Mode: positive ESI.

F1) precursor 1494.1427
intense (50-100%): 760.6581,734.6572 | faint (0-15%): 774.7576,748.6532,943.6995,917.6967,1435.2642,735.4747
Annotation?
Best ion formula, uncertain: C80H164N2NaO16P2+. This ion alone may not settle the call. Some main peaks are unassigned, so the spectrum may be mixed. It comes off at 54.2 min.

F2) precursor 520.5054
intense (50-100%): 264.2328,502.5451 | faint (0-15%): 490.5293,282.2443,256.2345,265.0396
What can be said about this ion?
Best ion formula, uncertain: C34H66NO2+. A better scan would help confirm this. Some main peaks are unassigned, so the spectrum may be mixed. It comes off at 53.1 min.

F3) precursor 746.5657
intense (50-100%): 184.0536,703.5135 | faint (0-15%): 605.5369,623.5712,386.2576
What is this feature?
Best ion formula, uncertain: C41H81NO8P+. A better scan would help confirm this. It comes off at 52.9 min.

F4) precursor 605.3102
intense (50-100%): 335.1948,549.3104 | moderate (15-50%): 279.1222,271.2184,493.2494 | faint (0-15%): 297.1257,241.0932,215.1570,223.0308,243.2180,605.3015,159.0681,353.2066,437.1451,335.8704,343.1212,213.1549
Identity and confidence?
Composition C33H51O6P2+; not identified further. A better scan would help confirm this. It comes off at 53.7 min.

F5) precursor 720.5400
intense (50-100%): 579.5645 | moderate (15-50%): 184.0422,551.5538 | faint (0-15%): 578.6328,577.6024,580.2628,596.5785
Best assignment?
Best ion formula, uncertain: C39H77NO8P+. The selected precursor is its M+2 isotope peak. It comes off at 53.8 min.

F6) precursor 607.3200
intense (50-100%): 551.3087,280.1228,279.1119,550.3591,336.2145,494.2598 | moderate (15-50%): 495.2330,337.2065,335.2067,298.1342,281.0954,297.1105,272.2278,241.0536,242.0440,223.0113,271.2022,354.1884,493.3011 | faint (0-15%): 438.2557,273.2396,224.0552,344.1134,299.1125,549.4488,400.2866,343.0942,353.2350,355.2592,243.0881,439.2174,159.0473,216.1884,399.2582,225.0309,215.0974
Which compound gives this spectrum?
Best ion formula, uncertain: C33H51O6P2+. The selected precursor is its M+2 isotope peak. It comes off at 53.9 min.

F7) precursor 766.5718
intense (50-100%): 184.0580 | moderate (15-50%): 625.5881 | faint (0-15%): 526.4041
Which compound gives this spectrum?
Best ion formula, uncertain: C44H81NO7P+. A better scan would help confirm this. It comes off at 52.5 min.

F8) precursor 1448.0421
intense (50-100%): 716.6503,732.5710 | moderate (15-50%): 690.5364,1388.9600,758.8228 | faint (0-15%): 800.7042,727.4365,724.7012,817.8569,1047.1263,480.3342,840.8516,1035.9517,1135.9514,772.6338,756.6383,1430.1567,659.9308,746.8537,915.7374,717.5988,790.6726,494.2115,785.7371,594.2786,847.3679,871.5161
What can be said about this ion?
Best ion formula, uncertain: C82H149N2O14P2+. This ion alone may not settle the call. Some main peaks are unassigned, so the spectrum may be mixed. It comes off at 52.4 min.

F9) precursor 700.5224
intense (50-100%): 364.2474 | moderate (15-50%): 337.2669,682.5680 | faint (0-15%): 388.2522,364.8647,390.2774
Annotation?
Composition C39H75NO7P+; not identified further. A better scan would help confirm this. It comes off at 53.0 min.
Fragment ions: 364.2474 = C21H34NO4+

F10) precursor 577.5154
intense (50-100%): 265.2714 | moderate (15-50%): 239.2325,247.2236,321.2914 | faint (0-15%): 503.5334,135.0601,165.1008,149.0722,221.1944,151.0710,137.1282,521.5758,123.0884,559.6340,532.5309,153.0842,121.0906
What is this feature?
Composition C37H69O4+; not identified further. A better scan would help confirm this. Some main peaks are unassigned, so the spectrum may be mixed. It comes off at 53.9 min.

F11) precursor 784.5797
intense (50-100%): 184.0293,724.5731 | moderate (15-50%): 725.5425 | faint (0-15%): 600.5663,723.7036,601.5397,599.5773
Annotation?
Best ion formula, uncertain: C44H83NO8P+. A better scan would help confirm this. It comes off at 53.6 min.
Fragment ions: 725.5425 = C42H78O7P+ (loss of C2H5NO)

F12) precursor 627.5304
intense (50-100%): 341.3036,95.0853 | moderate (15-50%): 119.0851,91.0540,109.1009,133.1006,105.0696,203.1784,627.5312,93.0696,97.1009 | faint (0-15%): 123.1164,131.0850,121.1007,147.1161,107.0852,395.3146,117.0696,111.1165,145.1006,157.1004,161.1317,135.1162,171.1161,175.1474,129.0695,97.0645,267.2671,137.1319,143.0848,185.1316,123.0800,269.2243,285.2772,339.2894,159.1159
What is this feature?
Best ion formula, uncertain: C41H71O4+. It comes off at 54.3 min.
Fragment ions: 627.5312 = precursor | 395.3146 = C24H43O4+ | 341.3036 = C21H41O3+ | 267.2671 = C18H35O+ | 203.1784 = C15H23+ | 185.1316 = C14H17+ | 175.1474 = C13H19+ | 171.1161 = C13H15+ | 161.1317 = C12H17+ | 157.1004 = C12H13+ | 147.1161 = C11H15+ | 145.1006 = C11H13+ | 143.0848 = C11H11+ | 137.1319 = C10H17+ | 135.1162 = C10H15+ | 133.1006 = C10H13+ | 131.0850 = C10H11+ | 129.0695 = C10H9+ | 123.1164 = C9H15+ | 123.0800 = C8H11O+ | 121.1007 = C9H13+ | 119.0851 = C9H11+ | 117.0696 = C9H9+ | 111.1165 = C8H15+ | 109.1009 = C8H13+ | 107.0852 = C8H11+ | 105.0696 = C8H9+ | 97.1009 = C7H13+ | 97.0645 = C6H9O+ | 95.0853 = C7H11+ | 93.0696 = C7H9+ | 91.0540 = C7H7+

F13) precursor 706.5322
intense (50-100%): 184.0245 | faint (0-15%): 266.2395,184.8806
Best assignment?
Best ion formula, uncertain: C38H77NO8P+. A better scan would help confirm this. It comes off at 53.1 min.

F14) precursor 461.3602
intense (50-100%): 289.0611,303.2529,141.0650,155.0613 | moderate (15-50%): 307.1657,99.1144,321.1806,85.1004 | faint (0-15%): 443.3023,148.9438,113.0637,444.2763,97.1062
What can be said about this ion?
Best ion formula, uncertain: C29H49O4+. A better scan would help confirm this. Some main peaks are unassigned, so the spectrum may be mixed. It comes off at 53.5 min.

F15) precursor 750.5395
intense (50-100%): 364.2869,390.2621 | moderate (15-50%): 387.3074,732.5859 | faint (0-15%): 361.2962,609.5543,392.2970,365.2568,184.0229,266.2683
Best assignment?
A weak lead: PE 38:4, C43H78NO8P, [M+H-H2O]+. It comes off at 54.5 min.
Fragment ions: 390.2621 = C23H36NO4+ | 361.2962 = C23H39NO2+•

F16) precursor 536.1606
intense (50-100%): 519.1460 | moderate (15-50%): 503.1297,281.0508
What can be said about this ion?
Reads as siloxane background ion. A better scan would help confirm this. It comes off at 53.1 min.

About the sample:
Organism: Mus musculus
Instrument: LTQ Orbitrap Velos
Preparation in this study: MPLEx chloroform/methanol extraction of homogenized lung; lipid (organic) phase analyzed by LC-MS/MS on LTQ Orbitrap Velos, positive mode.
Treatment: mock infection (PBS)
Method: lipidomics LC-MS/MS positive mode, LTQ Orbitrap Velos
Time: 4 days
Material: lung
Dataset: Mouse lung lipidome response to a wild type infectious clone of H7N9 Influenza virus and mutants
